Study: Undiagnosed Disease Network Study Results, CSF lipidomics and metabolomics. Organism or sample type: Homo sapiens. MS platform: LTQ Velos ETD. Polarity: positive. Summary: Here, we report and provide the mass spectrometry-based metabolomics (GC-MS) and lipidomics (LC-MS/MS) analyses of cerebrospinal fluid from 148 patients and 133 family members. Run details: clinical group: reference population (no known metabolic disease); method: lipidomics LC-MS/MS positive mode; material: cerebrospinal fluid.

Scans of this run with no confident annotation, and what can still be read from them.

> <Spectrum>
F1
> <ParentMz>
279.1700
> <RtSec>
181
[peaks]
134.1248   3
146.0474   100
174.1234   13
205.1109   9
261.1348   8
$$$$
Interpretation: Ion C15H23N2O3+, likely [M+H]+ of C15H22N2O3; structure open. (p = 0.74).
Fragment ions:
146.0474 = C8H6N2O+•

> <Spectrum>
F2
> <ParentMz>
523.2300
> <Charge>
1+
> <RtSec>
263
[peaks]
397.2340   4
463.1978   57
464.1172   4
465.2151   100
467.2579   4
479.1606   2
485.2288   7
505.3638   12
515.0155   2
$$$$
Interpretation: Tentative formulas, best first: C26H39N2O5S2+, score 0.19.

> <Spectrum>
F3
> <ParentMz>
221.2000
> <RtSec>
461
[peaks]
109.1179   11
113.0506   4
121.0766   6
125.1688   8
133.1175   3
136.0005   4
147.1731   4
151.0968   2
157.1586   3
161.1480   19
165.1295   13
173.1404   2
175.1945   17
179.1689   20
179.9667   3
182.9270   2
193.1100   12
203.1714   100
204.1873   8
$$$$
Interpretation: Losses from the precursor: CH2O2 to 175.1945. Low-mass fragments fit 121.0766 C7H9N2+.

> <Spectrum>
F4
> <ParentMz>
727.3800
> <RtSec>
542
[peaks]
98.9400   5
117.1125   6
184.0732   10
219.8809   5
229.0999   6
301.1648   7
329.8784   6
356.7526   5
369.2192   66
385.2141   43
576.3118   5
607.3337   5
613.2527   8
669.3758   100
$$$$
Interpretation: Tentative formulas, best first: C39H55N2O11+, score 0.08.

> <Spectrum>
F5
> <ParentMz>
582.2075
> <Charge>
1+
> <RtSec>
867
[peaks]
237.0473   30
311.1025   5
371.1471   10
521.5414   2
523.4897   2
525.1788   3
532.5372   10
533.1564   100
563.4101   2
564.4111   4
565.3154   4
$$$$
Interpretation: Tentative formulas, best first: C25H38NNaO11P+, score 0.09.

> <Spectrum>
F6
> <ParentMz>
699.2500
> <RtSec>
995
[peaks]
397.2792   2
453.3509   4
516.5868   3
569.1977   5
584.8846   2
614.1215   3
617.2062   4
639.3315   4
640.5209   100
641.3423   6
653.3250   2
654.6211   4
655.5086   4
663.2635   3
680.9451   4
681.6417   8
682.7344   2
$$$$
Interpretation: Best ion formula, uncertain: C32H43O17+. Much of the strong signal is not assigned to this ion.

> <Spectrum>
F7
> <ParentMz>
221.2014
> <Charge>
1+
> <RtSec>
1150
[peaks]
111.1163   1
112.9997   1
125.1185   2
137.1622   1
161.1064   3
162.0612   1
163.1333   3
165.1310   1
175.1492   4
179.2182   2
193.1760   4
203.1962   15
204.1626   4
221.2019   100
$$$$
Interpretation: Low-mass fragments fit 111.1163 C8H15+.

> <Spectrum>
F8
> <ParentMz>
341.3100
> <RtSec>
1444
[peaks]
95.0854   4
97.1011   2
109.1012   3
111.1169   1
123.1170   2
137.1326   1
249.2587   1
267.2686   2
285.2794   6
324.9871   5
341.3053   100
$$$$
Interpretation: Low-mass fragments fit 137.1326 C10H17+, 123.1170 C9H15+, 111.1169 C8H15+, 109.1012 C8H13+, 97.1011 C7H13+, 95.0854 C7H11+.
